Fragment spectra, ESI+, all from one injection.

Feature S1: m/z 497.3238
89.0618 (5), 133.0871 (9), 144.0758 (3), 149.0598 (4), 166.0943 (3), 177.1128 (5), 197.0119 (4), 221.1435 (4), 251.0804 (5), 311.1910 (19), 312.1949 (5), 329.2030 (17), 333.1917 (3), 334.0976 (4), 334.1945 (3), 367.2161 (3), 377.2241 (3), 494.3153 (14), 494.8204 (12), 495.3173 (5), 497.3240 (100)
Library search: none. Formula: undetermined. By mass alone: 144.0758 C5H10N3O2+, 89.0618 C4H9O2+. Possible markers: 89.0618 (polyethylene glycol unit). It comes off at 7.3 min.

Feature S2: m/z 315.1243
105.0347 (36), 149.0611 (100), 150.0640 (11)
[M+H]+ of C18H18O5; probably Diethylene glycol dibenzoate, O=C(OCCOCCOC(=O)c1ccccc1)c1ccccc1 or a near isomer. It comes off at 7.1 min.
Possible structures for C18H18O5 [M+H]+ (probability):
  Diethylene glycol dibenzoate, O=C(OCCOCCOC(=O)c1ccccc1)c1ccccc1, p=0.45
  other, p=0.55

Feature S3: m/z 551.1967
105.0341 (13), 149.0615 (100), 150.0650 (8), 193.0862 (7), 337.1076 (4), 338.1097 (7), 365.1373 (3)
Ion C30H31O10+, likely [M+H]+ of C30H30O10; structure open. This scan alone may not settle the call. It comes off at 6.7 min.
Possible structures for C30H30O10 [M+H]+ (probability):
  O=C(OCCOCCOC(=O)c1ccccc1C(=O)OCCOCCOC(=O)c1ccccc1)c1ccccc1 (in silico), p=0.14
  other, p=0.86

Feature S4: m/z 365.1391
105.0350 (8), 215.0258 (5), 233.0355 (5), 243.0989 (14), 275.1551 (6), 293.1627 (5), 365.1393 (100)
Ion C20H22NaO5+, likely [M+Na]+ of C20H22O5; structure open. This scan alone may not settle the call. It comes off at 7.0 min.
Possible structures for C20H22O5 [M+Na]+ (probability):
  Di(propylene glycol) dibenzoate, CC(COCC(C)OC(=O)c1ccccc1)OC(=O)c1ccccc1, p=0.20
  2-(2-benzoyloxypropoxy)propyl benzoate, CC(COC(=O)c1ccccc1)OCC(C)OC(=O)c1ccccc1, p=0.11
  3-(3-benzoyloxypropoxy)propyl benzoate, O=C(OCCCOCCCOC(=O)c1ccccc1)c1ccccc1, p=0.08
  other, p=0.61

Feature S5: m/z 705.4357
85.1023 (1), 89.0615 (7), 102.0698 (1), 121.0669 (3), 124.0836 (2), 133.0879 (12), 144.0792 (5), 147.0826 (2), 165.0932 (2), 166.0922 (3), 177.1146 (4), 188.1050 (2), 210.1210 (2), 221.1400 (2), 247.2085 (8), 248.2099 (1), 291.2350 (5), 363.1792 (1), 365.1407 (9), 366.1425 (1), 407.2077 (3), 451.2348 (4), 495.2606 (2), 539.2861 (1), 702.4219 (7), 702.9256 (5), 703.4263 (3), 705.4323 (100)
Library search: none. Formula: undetermined. By mass alone: 89.0615 C4H9O2+, 85.1023 C6H13+. Possible markers: 89.0615 (polyethylene glycol unit). It comes off at 7.0 min.

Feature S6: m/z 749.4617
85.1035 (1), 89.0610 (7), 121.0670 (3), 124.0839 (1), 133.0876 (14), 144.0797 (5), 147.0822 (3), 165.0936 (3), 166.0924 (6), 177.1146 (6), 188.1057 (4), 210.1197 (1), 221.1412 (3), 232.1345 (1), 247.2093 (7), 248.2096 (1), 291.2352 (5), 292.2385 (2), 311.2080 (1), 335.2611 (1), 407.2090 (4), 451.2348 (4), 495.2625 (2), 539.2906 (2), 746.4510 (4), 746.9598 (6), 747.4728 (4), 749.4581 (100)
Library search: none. Candidate ion formulas, none certain: C45H65O9+ (81% of fragment height). By mass alone: 89.0610 C4H9O2+. Possible markers: 89.0610 (polyethylene glycol unit). It comes off at 6.9 min.

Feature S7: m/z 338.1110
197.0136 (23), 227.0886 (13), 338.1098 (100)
Best ion formula, uncertain: C18H18NaO5+. The selected precursor is its M+1 isotope peak. It comes off at 7.0 min.

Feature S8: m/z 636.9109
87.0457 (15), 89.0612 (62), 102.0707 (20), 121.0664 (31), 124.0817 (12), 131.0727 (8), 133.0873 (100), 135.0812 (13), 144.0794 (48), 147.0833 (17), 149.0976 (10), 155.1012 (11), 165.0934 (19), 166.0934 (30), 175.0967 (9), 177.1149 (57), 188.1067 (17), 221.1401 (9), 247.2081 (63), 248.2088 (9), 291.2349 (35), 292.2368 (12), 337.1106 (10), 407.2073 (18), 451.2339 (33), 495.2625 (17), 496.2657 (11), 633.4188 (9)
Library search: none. Formula: undetermined. By mass alone: 89.0612 C4H9O2+, 87.0457 C4H7O2+. Possible markers: 89.0612 (polyethylene glycol unit). It comes off at 7.0 min.

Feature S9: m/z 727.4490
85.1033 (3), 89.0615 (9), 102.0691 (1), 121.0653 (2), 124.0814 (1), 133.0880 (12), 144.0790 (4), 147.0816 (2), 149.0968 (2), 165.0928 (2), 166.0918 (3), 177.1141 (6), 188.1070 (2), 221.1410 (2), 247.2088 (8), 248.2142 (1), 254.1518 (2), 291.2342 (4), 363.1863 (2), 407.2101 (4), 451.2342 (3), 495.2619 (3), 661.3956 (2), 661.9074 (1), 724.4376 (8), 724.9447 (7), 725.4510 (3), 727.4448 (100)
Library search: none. Formula: undetermined. By mass alone: 89.0615 C4H9O2+, 85.1033 C6H13+. Possible markers: 89.0615 (polyethylene glycol unit). It comes off at 7.0 min.

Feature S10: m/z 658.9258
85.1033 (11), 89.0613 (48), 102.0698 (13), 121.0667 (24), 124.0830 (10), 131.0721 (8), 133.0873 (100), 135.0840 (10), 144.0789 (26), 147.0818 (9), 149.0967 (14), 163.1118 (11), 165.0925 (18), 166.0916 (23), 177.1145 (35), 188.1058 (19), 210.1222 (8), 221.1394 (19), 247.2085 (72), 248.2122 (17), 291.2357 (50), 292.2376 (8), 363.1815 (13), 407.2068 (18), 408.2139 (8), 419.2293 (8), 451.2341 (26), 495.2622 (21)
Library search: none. Formula: undetermined. By mass alone: 89.0613 C4H9O2+, 85.1033 C6H13+. Possible markers: 89.0613 (polyethylene glycol unit). It comes off at 7.0 min.

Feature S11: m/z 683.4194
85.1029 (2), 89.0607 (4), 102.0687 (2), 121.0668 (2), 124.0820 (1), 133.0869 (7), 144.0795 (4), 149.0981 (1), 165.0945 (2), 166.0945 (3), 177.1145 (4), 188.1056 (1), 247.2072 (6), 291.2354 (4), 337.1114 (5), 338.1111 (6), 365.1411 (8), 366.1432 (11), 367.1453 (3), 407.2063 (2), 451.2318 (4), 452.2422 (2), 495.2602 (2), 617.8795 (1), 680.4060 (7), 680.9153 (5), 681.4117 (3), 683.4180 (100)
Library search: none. Formula: undetermined. By mass alone: 89.0607 C4H9O2+, 85.1029 C6H13+. Possible markers: 89.0607 (polyethylene glycol unit). It comes off at 7.0 min.

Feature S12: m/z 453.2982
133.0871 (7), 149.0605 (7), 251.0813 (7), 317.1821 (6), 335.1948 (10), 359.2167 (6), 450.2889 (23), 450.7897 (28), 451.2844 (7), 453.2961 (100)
The ion is C27H42NaO4+. Another ion of the same compound would help confirm this. It comes off at 7.3 min.

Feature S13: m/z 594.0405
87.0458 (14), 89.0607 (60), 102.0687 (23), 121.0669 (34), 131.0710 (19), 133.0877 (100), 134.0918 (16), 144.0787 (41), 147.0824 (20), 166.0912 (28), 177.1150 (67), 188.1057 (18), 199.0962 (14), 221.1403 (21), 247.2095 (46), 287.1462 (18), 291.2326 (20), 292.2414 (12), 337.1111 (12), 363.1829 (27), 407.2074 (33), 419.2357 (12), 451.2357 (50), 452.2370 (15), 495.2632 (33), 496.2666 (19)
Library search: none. Formula: undetermined. By mass alone: 89.0607 C4H9O2+, 87.0458 C4H7O2+. Possible markers: 89.0607 (polyethylene glycol unit). It comes off at 6.9 min.

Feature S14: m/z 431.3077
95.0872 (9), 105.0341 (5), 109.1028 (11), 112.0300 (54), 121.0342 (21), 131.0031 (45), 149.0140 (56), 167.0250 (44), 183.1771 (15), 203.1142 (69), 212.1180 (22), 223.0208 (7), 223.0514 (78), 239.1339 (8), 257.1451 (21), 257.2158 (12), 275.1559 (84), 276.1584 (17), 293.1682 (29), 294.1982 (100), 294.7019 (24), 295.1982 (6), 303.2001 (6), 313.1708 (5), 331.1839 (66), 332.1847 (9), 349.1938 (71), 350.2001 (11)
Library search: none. Formula: undetermined. By mass alone: 109.1028 C8H13+, 95.0872 C7H11+. It comes off at 6.5 min.

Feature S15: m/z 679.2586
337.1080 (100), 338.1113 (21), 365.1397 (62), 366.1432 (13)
Best ion formula, uncertain: C38H40NaO10+. Another ion of the same compound would help confirm this. It comes off at 6.6 min.

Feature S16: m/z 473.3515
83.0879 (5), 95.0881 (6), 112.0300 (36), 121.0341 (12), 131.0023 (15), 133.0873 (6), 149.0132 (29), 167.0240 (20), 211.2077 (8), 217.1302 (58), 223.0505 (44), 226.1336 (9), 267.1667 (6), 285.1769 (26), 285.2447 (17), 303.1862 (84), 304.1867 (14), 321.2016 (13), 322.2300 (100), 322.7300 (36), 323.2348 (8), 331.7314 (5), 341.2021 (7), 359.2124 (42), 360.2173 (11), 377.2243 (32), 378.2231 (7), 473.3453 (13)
Best ion formula, uncertain: C26H49O7+. This scan alone may not settle the call. Much of the strong signal is not assigned to this ion. It comes off at 7.2 min.

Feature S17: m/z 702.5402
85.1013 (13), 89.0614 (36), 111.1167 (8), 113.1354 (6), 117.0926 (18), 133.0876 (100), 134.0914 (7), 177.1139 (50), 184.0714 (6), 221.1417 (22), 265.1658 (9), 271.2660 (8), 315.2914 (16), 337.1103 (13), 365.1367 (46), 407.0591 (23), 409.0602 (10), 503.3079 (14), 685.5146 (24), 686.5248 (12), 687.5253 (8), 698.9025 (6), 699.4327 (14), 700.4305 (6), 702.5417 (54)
Best ion formula, uncertain: C35H76NO12+. It comes off at 7.3 min.

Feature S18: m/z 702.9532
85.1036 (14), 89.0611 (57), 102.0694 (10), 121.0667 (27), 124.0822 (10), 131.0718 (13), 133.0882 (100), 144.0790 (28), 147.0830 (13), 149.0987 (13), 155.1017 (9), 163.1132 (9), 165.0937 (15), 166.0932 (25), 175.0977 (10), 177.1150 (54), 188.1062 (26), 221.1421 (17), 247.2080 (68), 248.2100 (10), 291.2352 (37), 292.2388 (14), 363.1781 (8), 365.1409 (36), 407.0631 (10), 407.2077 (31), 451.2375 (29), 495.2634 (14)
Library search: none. Formula: undetermined. By mass alone: 89.0611 C4H9O2+. Possible markers: 89.0611 (polyethylene glycol unit). It comes off at 7.0 min.

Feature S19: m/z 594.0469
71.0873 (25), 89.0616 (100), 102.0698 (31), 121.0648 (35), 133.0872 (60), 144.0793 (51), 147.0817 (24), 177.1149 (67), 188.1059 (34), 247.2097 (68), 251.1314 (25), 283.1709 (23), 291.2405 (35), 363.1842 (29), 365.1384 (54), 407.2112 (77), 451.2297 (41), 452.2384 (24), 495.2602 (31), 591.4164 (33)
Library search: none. Formula: undetermined. By mass alone: 89.0616 C4H9O2+, 71.0873 C5H11+. Possible markers: 89.0616 (polyethylene glycol unit). It comes off at 6.9 min.

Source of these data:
Organism or sample type: Homo sapiens
Mass spectrometer: maXis
Preparation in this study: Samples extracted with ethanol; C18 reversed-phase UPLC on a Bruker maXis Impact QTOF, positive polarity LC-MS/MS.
Material: feces
Clinical group: healthy late preterm infant
Method: C18 RP-UPLC maXis Impact positive mode
Keywords: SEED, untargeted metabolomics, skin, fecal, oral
